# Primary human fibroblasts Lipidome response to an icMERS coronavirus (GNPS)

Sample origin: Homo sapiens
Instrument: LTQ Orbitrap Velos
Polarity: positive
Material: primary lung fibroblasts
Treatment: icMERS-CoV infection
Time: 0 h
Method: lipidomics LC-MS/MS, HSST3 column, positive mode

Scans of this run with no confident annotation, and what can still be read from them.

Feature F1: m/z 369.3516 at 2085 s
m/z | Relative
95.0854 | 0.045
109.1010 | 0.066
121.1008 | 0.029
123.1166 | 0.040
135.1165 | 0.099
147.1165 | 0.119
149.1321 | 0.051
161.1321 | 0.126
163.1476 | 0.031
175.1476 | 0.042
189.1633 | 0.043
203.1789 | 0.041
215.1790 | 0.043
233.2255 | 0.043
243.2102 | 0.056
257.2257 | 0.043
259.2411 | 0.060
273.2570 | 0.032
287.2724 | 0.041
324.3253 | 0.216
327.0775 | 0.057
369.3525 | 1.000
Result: The ion is C27H45+. (p = 0.99).
Annotated peaks: 369.3525 C27H45+ precursor | 287.2724 C21H35+ loss of C6H10 | 273.2570 C20H33+ loss of C7H12 | 259.2411 C19H31+ loss of C8H14 | 257.2257 C19H29+ loss of C8H16 | 243.2102 C18H27+ loss of C9H18 | 233.2255 C17H29+ loss of C10H16 | 215.1790 C16H23+ loss of C11H22 | 203.1789 C15H23+ loss of C12H22 | 189.1633 C14H21+ loss of C13H24 | 175.1476 C13H19+ loss of C14H26 | 163.1476 C12H19+ | 161.1321 C12H17+ | 149.1321 C11H17+ | 147.1165 C11H15+ | 135.1165 C10H15+ | 123.1166 C9H15+ | 121.1008 C9H13+ | 109.1010 C8H13+ | 95.0854 C7H11+

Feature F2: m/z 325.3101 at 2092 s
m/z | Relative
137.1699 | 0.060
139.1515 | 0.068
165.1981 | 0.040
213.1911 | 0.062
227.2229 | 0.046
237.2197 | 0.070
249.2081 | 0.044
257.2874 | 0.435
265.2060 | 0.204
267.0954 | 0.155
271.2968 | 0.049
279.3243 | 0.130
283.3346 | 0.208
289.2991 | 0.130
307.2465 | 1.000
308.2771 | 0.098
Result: Best ion formula, uncertain: C21H41O2+. A better scan would help confirm this.

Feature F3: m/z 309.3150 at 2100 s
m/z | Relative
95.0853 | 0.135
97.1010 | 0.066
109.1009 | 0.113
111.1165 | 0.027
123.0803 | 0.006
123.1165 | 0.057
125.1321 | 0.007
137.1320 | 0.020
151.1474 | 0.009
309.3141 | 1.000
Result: A weak lead: FOH 21:2, C21H40O, [M+H]+. (p = 0.50).
Annotated peaks: 309.3141 C21H41O+ precursor | 151.1474 C11H19+ loss of C10H22O | 137.1320 C10H17+ loss of C11H24O | 125.1321 C9H17+ loss of C12H24O | 123.1165 C9H15+ loss of C12H26O | 111.1165 C8H15+ loss of C13H26O | 109.1009 C8H13+ | 97.1010 C7H13+ | 95.0853 C7H11+

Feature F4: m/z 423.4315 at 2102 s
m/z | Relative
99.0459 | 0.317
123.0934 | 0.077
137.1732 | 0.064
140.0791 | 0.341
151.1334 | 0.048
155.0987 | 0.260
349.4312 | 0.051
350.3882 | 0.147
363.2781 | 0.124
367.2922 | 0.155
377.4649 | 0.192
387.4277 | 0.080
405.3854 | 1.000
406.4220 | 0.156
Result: Best ion formula, uncertain: C27H55N2O+. A better scan would help confirm this. Much of the strong signal is not assigned to this ion.

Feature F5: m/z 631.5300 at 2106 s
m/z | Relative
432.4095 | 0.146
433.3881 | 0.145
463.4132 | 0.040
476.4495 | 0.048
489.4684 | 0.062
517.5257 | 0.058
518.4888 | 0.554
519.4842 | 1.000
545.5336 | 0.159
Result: Reads as inorganic or metal-containing ion. A better scan would help confirm this. (p = 0.78)

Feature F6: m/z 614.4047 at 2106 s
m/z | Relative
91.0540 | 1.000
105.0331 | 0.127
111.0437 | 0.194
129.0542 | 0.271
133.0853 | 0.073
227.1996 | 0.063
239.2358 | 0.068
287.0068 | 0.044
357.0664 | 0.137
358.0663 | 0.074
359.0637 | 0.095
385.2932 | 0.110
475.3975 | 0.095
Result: Ion C36H56NO7+, likely [M+NH4]+ of C36H52O7; structure open. (p = 0.83).
Annotated peaks: 385.2932 C22H41O5+ | 239.2358 C16H31O+ | 227.1996 C14H27O2+ | 129.0542 C6H9O3+ | 111.0437 C6H7O2+ | 105.0331 C7H5O+ | 91.0540 C7H7+
Ranked candidates for C36H52O7 [M+NH4]+: CCCCCCCCCCCCCCCC(=O)OCC(O)C1OC(c2ccccc2)OC2COC(c3ccccc3)OC21: 0.18 | CC(C)CCCCCCCCCCCCC(=O)OCC(O)C1OC(c2ccccc2)OC2COC(c3ccccc3)OC21: 0.10 | none of these: 0.72

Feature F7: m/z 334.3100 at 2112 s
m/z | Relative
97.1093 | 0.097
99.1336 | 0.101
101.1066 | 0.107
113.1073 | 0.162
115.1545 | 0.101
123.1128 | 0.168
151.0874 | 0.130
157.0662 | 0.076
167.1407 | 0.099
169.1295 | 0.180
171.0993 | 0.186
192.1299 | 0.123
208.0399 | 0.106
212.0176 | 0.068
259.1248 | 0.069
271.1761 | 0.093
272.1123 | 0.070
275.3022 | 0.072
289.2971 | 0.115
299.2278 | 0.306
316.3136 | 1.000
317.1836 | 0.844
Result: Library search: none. No confident formula. Fragments with one fitting formula: 113.1073 C6H13N2+, 101.1066 C5H13N2+.

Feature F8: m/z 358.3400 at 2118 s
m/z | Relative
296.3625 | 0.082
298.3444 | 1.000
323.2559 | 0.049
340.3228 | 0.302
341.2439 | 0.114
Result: Best ion formula, uncertain: C20H44N3O2+. A better scan would help confirm this.

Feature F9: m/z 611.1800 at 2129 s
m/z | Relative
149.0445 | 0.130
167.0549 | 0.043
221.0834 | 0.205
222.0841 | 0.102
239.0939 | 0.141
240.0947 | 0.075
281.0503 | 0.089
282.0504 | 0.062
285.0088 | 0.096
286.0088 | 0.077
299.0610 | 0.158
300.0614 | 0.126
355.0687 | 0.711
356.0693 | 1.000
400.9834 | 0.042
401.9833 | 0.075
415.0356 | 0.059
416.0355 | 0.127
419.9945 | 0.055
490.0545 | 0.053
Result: Reads as siloxane background ion. A better scan would help confirm this. (p = 0.91)

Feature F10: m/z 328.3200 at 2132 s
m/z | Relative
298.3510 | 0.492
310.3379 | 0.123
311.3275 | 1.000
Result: Best ion formula, uncertain: C20H42NO2+. Much of the strong signal is not assigned to this ion.

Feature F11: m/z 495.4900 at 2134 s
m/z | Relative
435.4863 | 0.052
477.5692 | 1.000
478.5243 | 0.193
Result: The ion is C31H63N2O2+. A better scan would help confirm this. Much of the strong signal is not assigned to this ion.

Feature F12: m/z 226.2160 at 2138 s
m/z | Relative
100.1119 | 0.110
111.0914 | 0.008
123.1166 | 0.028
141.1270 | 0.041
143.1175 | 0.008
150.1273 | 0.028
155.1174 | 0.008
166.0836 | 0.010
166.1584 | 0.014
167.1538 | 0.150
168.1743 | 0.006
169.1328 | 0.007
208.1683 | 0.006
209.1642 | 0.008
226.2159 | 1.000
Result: Best ion formula, uncertain: C14H28NO+. A better scan would help confirm this. (p = 0.69).
Annotated peaks: 226.2159 C14H28NO+ precursor | 168.1743 C11H22N+ loss of C3H6O | 166.1584 C11H20N+ loss of C3H8O | 141.1270 C9H17O+ loss of C5H11N | 123.1166 C9H15+ loss of C5H13NO | 100.1119 C6H14N+ loss of C8H14O

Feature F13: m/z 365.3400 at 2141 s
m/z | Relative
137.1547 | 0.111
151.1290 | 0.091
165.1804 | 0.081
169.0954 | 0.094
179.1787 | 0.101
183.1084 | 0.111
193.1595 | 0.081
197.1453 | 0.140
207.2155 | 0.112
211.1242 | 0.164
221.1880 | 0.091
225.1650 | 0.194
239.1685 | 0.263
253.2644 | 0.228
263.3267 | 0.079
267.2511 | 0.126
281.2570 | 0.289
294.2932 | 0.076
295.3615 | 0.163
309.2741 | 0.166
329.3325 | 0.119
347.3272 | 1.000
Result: The ion is C24H45O2+. A better scan would help confirm this. Much of the strong signal is not assigned to this ion.

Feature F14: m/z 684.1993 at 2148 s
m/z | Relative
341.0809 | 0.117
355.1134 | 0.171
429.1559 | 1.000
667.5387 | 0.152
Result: Reads as siloxane background ion. A better scan would help confirm this. (p = 0.93)

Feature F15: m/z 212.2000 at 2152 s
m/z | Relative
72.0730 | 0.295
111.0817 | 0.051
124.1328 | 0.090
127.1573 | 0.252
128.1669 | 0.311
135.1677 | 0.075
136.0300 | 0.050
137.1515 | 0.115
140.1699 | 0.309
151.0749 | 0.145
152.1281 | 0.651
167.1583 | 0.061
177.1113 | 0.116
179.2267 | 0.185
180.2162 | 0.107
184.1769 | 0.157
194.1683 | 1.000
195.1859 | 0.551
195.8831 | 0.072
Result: Best ion formula, uncertain: C13H26NO+. A better scan would help confirm this. Much of the strong signal is not assigned to this ion.

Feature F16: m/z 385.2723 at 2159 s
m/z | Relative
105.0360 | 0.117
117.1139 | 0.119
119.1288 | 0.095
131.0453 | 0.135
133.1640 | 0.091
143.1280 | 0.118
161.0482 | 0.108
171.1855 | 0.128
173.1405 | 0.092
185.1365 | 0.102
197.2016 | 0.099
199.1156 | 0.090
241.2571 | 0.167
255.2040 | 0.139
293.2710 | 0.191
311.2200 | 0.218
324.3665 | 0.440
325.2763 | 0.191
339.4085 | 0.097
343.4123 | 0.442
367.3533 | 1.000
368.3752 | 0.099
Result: The ion is C25H37O3+. A better scan would help confirm this. Much of the strong signal is not assigned to this ion.

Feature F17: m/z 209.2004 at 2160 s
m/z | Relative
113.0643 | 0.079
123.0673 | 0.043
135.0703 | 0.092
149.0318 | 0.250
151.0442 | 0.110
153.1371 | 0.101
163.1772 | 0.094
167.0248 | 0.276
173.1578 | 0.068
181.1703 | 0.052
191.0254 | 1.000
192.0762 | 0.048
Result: Best ion formula, uncertain: C13H25N2+. A better scan would help confirm this. Much of the strong signal is not assigned to this ion.

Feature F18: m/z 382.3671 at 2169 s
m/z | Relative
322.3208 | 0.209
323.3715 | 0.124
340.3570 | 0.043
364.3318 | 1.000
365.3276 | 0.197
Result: Best ion formula, uncertain: C24H48NO2+. (p = 0.81).
Annotated peaks: 340.3570 C22H46NO+ loss of C2H2O

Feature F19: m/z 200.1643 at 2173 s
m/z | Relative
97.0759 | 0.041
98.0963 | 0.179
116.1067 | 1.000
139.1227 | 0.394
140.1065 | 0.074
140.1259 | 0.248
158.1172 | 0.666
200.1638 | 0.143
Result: Ion C11H22NO2+, likely [M+H]+ of C11H21NO2; structure open. (p = 0.74).
Annotated peaks: 200.1638 C11H22NO2+ precursor | 158.1172 C8H16NO2+ loss of C3H6 | 140.1065 C8H14NO+ loss of C3H8O | 116.1067 C6H14NO+ loss of C5H8O | 98.0963 C6H12N+ loss of C5H10O2

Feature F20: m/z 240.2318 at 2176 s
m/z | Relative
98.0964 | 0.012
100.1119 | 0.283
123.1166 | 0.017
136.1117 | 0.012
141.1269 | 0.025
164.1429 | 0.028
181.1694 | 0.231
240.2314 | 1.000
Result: Best ion formula, uncertain: C15H30NO+. (p = 0.64).
Annotated peaks: 240.2314 C15H30NO+ precursor | 141.1269 C9H17O+ loss of C6H13N | 123.1166 C9H15+ loss of C6H15NO | 100.1119 C6H14N+ loss of C9H16O | 98.0964 C6H12N+ loss of C9H18O

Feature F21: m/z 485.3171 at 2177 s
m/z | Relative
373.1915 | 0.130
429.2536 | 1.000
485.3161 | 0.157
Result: Best ion formula, uncertain: C30H46O3P+. (p = 0.60).
Annotated peaks: 485.3161 C30H46O3P+ precursor | 429.2536 C26H38O3P+ loss of C4H8 | 373.1915 C22H30O3P+ loss of C8H16

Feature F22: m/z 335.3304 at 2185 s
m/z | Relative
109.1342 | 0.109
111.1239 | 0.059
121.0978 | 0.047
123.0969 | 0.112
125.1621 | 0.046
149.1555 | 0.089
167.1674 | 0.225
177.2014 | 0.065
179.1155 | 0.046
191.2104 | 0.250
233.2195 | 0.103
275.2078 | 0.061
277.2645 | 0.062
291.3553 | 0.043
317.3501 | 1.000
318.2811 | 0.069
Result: The ion is C23H43O+. A better scan would help confirm this. Much of the strong signal is not assigned to this ion.
